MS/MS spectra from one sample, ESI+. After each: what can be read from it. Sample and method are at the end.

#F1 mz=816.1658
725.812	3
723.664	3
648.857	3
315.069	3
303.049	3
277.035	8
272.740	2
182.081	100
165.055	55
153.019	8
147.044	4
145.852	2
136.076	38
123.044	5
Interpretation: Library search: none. No formula scored well. Low-mass fragments fit 136.076 C8H10NO+, 123.044 C7H7O2+. Possible markers: 136.076 (tyrosine immonium). Retention time: 1.9 min.

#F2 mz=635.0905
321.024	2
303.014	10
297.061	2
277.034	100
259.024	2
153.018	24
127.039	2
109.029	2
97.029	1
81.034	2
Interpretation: Likely formula C27H22O18 ([M+H]+, ion C27H23O18+). Likely class: Tannins. Confidence 0.99. Retention time: 1.9 min.
Peaks: 277.034 = C13H9O7+; 153.018 = C7H5O4+
Candidates for C27H22O18 [M+H]+, with the chance of each: Corilagin, O=C(OC1OC2COC(=O)c3cc(O)c(O)c(O)c3-c3c(cc(O)c(O)c3O)C(=O)OC(C2O)C1O)c1cc(O)c(O)c(O)c1, p=0.30; Strictinin, O=C(OC1OC2COC(=O)c3cc(O)c(O)c(O)c3-c3c(cc(O)c(O)c3O)C(=O)OC2C(O)C1O)c1cc(O)c(O)c(O)c1, p=0.09; O=C(OC(C(=O)CO)C1OC(=O)c2cc(O)c(O)c(O)c2-c2c(cc(O)c(O)c2O)C(=O)OCC1O)c1cc(O)c(O)c(O)c1, p=0.03; not listed, p=0.58

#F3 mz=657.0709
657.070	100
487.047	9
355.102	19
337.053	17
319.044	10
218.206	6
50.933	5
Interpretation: Likely formula C27H22O18 ([M+Na]+, ion C27H22NaO18+). Retention time: 2.0 min.

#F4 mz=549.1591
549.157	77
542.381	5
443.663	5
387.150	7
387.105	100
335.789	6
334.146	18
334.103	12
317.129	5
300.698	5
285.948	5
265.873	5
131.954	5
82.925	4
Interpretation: Best ion formula, uncertain: C24H30NaO13+. Retention time: 3.6 min.

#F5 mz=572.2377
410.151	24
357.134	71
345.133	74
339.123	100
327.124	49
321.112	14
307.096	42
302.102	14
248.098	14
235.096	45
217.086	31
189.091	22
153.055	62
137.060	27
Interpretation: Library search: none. No formula scored well. Low-mass fragments fit 153.055 C8H9O3+, 137.060 C8H9O2+. Retention time: 4.0 min.

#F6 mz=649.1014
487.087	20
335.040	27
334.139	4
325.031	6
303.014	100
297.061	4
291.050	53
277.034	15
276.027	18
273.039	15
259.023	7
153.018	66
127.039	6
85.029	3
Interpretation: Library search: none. No formula scored well. Low-mass fragments fit 153.018 C7H5O4+, 127.039 C6H7O3+. Retention time: 1.9 min.

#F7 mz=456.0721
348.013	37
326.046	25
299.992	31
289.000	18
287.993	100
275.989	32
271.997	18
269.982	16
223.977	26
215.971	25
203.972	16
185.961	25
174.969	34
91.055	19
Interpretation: Likely inorganic or metal-containing ion. Confidence 0.80. Retention time: 3.7 min.

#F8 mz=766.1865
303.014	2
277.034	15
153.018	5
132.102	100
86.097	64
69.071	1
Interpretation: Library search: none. No formula scored well. Low-mass fragments fit 132.102 C6H14NO2+, 86.097 C5H12N+. Possible markers: 86.097 (leucine or isoleucine immonium). Retention time: 1.9 min.

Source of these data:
Species: Oenothera biennis
Instrument: Orbitrap Fusion
Study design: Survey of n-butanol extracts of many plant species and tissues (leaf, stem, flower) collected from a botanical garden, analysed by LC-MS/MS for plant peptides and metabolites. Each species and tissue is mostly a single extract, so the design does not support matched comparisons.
Setting: botanical garden, adult live plants
Material: leaf
Data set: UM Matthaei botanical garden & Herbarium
Keywords: Plant peptides
